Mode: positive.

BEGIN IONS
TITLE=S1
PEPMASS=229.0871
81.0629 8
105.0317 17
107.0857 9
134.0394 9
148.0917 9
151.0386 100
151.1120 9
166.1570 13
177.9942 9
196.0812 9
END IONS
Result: C14H13O3+; most likely C14H12O3 as [M+H]+. No structure assigned. tR 2.5 min.
Peaks:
151.0386 C8H7O3+ loss of C6H6
Possible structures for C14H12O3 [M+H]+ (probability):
oxybenzone, COc1ccc(C(=O)c2ccccc2)c(O)c1, p=0.10
not listed, p=0.90

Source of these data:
Organism or sample type: Homo sapiens
Instrument: maXis
Preparation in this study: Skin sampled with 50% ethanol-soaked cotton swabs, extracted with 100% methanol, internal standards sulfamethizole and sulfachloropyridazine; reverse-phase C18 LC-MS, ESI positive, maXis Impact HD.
Side: Left
Time: lab visit
Treatment: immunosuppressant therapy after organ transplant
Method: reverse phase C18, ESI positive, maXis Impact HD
Extract: methanol 100%
Clinical group: transplant recipients, chronic illness
Material: face skin swab
Dataset: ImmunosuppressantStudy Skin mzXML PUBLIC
